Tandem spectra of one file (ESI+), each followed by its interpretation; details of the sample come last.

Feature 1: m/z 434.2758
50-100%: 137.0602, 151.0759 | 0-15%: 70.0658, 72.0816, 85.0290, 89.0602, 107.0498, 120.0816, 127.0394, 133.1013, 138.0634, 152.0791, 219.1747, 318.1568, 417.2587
Tentative formulas, best first: C21H40NO8+ 0.59. If C21H40NO8+: assigned ions: 318.1568 C14H24NO7+, 219.1747 C15H23O+, 151.0759 C9H11O2+, 137.0602 C8H9O2+, 133.1013 C10H13+, 127.0394 C6H7O3+, 107.0498 C7H7O+, 89.0602 C4H9O2+, 85.0290 C4H5O2+. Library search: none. Retention 7.9 min.

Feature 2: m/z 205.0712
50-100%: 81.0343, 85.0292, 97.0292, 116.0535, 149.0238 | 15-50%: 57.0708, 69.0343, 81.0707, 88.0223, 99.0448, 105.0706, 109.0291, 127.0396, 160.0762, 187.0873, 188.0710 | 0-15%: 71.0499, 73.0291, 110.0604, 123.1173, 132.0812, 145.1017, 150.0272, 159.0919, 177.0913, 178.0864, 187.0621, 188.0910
Composition C8H13O6+; not identified further. Retention 7.9 min.

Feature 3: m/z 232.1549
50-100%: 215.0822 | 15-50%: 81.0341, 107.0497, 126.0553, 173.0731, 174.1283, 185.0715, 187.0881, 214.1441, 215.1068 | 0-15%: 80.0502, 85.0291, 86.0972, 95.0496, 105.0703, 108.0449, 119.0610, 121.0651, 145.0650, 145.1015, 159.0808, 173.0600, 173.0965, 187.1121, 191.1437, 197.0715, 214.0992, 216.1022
Composition C11H22NO4+; not identified further. This scan alone may not settle the call. Some main peaks are unassigned, so the spectrum may be mixed. Retention 7.9 min.

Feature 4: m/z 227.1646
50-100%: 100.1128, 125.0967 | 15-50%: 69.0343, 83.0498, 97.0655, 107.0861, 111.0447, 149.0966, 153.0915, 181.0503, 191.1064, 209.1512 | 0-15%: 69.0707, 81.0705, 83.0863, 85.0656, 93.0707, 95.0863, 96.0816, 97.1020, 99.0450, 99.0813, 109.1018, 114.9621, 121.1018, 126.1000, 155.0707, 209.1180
Composition C13H23O3+; not identified further. Retention 7.9 min.
Peak formulas, by exact mass: 155.0707: C8H11O3+ (C5H12 lost) | 153.0915: C9H13O2+ (C4H10O lost) | 149.0966: C10H13O+ (C3H10O2 lost) | 125.0967: C8H13O+ (C5H10O2 lost) | 121.1018: C9H13+ (C4H10O3 lost) | 111.0447: C6H7O2+ (C7H16O lost) | 109.1018: C8H13+ (C5H10O3 lost) | 107.0861: C8H11+ (C5H12O3 lost) | 99.0813: C6H11O+ (C7H12O2 lost) | 99.0450: C5H7O2+ (C8H16O lost) | 97.1020: C7H13+ (C6H10O3 lost) | 97.0655: C6H9O+ (C7H14O2 lost) | 95.0863: C7H11+ (C6H12O3 lost) | 93.0707: C7H9+ (C6H14O3 lost) | 85.0656: C5H9O+ (C8H14O2 lost) | 83.0863: C6H11+ (C7H12O3 lost) | 83.0498: C5H7O+ (C8H16O2 lost) | 81.0705: C6H9+ (C7H14O3 lost) | 69.0707: C5H9+ (C8H14O3 lost) | 69.0343: C4H5O+ (C9H18O2 lost)

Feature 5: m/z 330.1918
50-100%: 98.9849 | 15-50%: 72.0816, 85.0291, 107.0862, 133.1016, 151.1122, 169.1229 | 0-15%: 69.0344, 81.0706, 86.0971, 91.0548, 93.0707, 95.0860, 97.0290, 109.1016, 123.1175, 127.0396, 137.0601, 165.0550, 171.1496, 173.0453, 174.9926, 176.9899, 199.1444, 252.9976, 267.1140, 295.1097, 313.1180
Best ion formula, uncertain: C16H28NO6+. This ion alone may not settle the call. Retention 7.9 min.
Peak formulas, by exact mass: 173.0453: C7H9O5+ (C9H19NO lost) | 169.1229: C10H17O2+ (C6H11NO4 lost) | 165.0550: C9H9O3+ (C7H19NO3 lost) | 151.1122: C10H15O+ (C6H13NO5 lost) | 137.0601: C8H9O2+ (C8H19NO4 lost) | 133.1016: C10H13+ (C6H15NO6 lost) | 127.0396: C6H7O3+ | 123.1175: C9H15+ | 109.1016: C8H13+ | 107.0862: C8H11+ | 97.0290: C5H5O2+ | 95.0860: C7H11+ | 93.0707: C7H9+ | 91.0548: C7H7+ | 86.0971: C5H12N+ | 85.0291: C4H5O2+ | 81.0706: C6H9+ | 72.0816: C4H10N+ | 69.0344: C4H5O+

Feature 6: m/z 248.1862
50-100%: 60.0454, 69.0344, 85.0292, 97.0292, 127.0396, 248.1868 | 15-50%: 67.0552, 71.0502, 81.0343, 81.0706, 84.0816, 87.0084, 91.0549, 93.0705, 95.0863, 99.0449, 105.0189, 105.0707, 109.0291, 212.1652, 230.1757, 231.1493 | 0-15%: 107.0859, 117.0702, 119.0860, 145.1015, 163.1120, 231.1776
Neutral losses: H2O to 230.1757, 2 H2O to 212.1652. Fragments with one fitting formula: 105.0189 C3H5O4+, 84.0816 C5H10N+. Commonly read as 84.0816 (lysine or pipecolate immonium), though other structures fit. Formula: undetermined. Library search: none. Retention 7.9 min.

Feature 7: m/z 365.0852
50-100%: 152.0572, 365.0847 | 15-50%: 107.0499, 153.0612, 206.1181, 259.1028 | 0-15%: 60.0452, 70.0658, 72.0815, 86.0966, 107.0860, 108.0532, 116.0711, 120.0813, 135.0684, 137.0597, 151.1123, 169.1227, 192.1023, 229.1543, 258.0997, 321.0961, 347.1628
Neutral losses: CO2 to 321.0961. Fragments with one fitting formula: 151.1123 C10H15O+, 120.0813 C8H10N+, 116.0711 C5H10NO2+, 107.0860 C8H11+, 107.0499 C7H7O+, 86.0966 C5H12N+, 72.0815 C4H10N+, 70.0658 C4H8N+. Formula: undetermined. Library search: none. Retention 7.9 min.

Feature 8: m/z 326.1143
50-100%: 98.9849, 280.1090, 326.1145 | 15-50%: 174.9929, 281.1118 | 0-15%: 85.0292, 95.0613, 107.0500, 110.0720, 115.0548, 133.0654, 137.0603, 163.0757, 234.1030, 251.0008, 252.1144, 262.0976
Neutral losses: CH2O2 to 280.1090. Fragments with one fitting formula: 115.0548 C9H7+, 110.0720 C5H8N3+, 85.0292 C4H5O2+. Formula: undetermined. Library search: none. Retention 7.9 min.

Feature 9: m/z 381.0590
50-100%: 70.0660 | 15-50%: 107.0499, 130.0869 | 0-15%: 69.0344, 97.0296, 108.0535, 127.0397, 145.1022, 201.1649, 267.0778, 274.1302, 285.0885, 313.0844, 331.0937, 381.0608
Fragments with one fitting formula: 145.1022 C11H13+, 130.0869 C6H12NO2+, 127.0397 C6H7O3+, 107.0499 C7H7O+, 70.0660 C4H8N+. Commonly read as 70.0660 (proline immonium), though other structures fit. Formula: undetermined. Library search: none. Retention 7.9 min.

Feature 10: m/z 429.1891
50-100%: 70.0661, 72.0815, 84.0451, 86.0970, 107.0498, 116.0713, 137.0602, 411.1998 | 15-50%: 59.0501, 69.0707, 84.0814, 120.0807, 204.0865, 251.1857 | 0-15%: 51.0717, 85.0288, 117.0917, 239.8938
Fragments with one fitting formula: 117.0917 C6H13O2+, 116.0713 C5H10NO2+, 107.0498 C7H7O+, 86.0970 C5H12N+, 85.0288 C4H5O2+, 84.0814 C5H10N+, 84.0451 C4H6NO+, 72.0815 C4H10N+, 69.0707 C5H9+. Commonly read as 86.0970 (leucine or isoleucine immonium), 84.0814 (lysine or pipecolate immonium), 84.0451 (glutamate or glutamine fragment), though other structures fit. Formula: undetermined. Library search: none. Retention 7.9 min.

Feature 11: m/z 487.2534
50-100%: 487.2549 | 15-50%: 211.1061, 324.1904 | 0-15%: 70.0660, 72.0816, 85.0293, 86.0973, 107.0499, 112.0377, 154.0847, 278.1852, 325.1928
C23H36N4NaO6+; most likely C23H36N4O6 as [M+Na]+. No structure assigned. Class: Polypeptides. Retention 7.9 min.
Peak formulas, by exact mass: 487.2549: C23H36N4NaO6+ (precursor) | 324.1904: C14H27N3NaO4+ (C9H9NO2 lost) | 278.1852: C13H25N3NaO2+ | 211.1061: C8H16N2NaO3+ | 154.0847: C6H13NNaO2+ | 112.0377: C3H7NNaO2+ | 107.0499: C7H7O+ | 86.0973: C5H12N+ | 85.0293: C4H5O2+ | 72.0816: C4H10N+ | 70.0660: C4H8N+

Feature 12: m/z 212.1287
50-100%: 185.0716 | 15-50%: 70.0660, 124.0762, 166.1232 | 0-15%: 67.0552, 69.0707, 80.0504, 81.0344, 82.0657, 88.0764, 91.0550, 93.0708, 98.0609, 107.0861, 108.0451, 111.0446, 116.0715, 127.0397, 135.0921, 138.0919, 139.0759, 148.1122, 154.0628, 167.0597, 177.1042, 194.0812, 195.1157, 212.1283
Composition C11H18NO3+; not identified further. Retention 7.9 min.

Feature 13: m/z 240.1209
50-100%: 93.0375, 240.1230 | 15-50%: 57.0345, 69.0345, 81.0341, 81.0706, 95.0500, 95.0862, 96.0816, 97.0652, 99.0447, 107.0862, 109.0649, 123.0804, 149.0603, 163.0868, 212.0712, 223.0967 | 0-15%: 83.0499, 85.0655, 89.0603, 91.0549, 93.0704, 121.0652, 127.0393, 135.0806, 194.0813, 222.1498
Composition C10H19NNaO4+; not identified further. This ion alone may not settle the call. Retention 7.9 min.
Peak formulas, by exact mass: 240.1230: C10H19NNaO4+ (precursor) | 149.0603: C9H9O2+ (CH10NNaO2 lost) | 135.0806: C9H11O+ (CH8NNaO3 lost) | 127.0393: C6H7O3+ (C4H12NNaO lost) | 123.0804: C8H11O+ (C2H8NNaO3 lost) | 121.0652: C8H9O+ (C2H10NNaO3 lost) | 109.0649: C7H9O+ (C3H10NNaO3 lost) | 107.0862: C8H11+ (C2H8NNaO4 lost) | 99.0447: C5H7O2+ (C5H12NNaO2 lost) | 97.0652: C6H9O+ (C4H10NNaO3 lost) | 96.0816: C6H10N+ (C4H9NaO4 lost) | 95.0862: C7H11+ (C3H8NNaO4 lost) | 95.0500: C6H7O+ (C4H12NNaO3 lost) | 93.0704: C7H9+ (C3H10NNaO4 lost) | 91.0549: C7H7+ (C3H12NNaO4 lost) | 89.0603: C4H9O2+ (C6H10NNaO2 lost) | 85.0655: C5H9O+ (C5H10NNaO3 lost) | 83.0499: C5H7O+ (C5H12NNaO3 lost) | 81.0706: C6H9+ (C4H10NNaO4 lost) | 81.0341: C5H5O+ (C5H14NNaO3 lost) | 69.0345: C4H5O+ (C6H14NNaO3 lost) | 57.0345: C3H5O+ (C7H14NNaO3 lost)

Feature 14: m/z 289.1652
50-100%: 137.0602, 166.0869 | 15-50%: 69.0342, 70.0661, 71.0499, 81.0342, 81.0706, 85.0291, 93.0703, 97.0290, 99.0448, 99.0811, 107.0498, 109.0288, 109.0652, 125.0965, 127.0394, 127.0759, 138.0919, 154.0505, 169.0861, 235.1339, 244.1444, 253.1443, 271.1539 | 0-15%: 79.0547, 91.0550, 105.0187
Neutral losses: 2 H2O to 253.1443, CH3NO to 244.1444, 3 H2O to 235.1339. Fragments with one fitting formula: 138.0919 C8H12NO+, 127.0759 C7H11O2+, 127.0394 C6H7O3+, 125.0965 C8H13O+, 109.0652 C7H9O+, 105.0187 C3H5O4+, 99.0811 C6H11O+, 99.0448 C5H7O2+, 97.0290 C5H5O2+, 93.0703 C7H9+, 85.0291 C4H5O2+, 81.0706 C6H9+, 81.0342 C5H5O+, 79.0547 C6H7+, 71.0499 C4H7O+, 69.0342 C4H5O+. Formula: undetermined. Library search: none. Retention 8.0 min.

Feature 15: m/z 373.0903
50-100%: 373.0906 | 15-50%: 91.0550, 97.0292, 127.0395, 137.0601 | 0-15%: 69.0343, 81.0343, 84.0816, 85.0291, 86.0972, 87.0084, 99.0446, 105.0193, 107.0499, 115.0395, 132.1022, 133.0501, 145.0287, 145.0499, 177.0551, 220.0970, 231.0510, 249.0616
Fragments with one fitting formula: 132.1022 C6H14NO2+, 127.0395 C6H7O3+, 107.0499 C7H7O+, 105.0193 C3H5O4+, 99.0446 C5H7O2+, 97.0292 C5H5O2+, 91.0550 C7H7+, 87.0084 C3H3O3+, 86.0972 C5H12N+, 85.0291 C4H5O2+, 84.0816 C5H10N+, 81.0343 C5H5O+, 69.0343 C4H5O+. Commonly read as 91.0550 (benzyl or tropylium), 86.0972 (leucine or isoleucine immonium), 84.0816 (lysine or pipecolate immonium), though other structures fit. Formula: undetermined. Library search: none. Retention 8.0 min.

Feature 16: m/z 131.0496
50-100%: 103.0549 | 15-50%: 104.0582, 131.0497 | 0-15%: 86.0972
Composition C9H7O+; not identified further. This scan alone may not settle the call. Retention 8.0 min.
Peak formulas, by exact mass: 131.0497: C9H7O+ (precursor) | 103.0549: C8H7+ (CO lost)

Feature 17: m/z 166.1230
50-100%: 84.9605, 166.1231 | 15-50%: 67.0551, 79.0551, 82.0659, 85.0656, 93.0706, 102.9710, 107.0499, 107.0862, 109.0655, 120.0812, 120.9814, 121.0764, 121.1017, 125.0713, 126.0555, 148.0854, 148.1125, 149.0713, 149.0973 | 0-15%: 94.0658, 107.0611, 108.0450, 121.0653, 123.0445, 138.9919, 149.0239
Composition C10H16NO+; not identified further. Retention 8.0 min.
Peak formulas, by exact mass: 166.1231: C10H16NO+ (precursor) | 149.0973: C10H13O+ (NH3 lost) | 148.1125: C10H14N+ (H2O lost) | 121.1017: C9H13+ (CH3NO lost) | 121.0653: C8H9O+ (C2H7N lost) | 120.0812: C8H10N+ (C2H6O lost) | 109.0655: C7H9O+ (C3H7N lost) | 108.0450: C6H6NO+ (C4H10 lost) | 107.0862: C8H11+ (C2H5NO lost) | 107.0499: C7H7O+ (C3H9N lost) | 94.0658: C6H8N+ (C4H8O lost) | 93.0706: C7H9+ (C3H7NO lost) | 85.0656: C5H9O+ (C5H7N lost) | 82.0659: C5H8N+ (C5H8O lost) | 79.0551: C6H7+ (C4H9NO lost) | 67.0551: C5H7+ (C5H9NO lost)

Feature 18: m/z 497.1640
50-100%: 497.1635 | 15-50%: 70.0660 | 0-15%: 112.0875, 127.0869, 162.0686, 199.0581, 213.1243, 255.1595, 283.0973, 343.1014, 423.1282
Fragments with one fitting formula: 127.0869 C6H11N2O+, 112.0875 C5H10N3+, 70.0660 C4H8N+. Commonly read as 70.0660 (proline immonium), though other structures fit. Formula: undetermined. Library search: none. Retention 8.0 min.

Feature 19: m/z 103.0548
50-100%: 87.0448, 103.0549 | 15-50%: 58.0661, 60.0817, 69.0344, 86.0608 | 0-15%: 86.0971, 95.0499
Composition C8H7+; not identified further. Possibly formed in the source. Some main peaks are unassigned, so the spectrum may be mixed. Retention 8.0 min.

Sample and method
Sample origin: Cyrtopodium glutiniferum
MS platform: Q Exactive Plus
Preparation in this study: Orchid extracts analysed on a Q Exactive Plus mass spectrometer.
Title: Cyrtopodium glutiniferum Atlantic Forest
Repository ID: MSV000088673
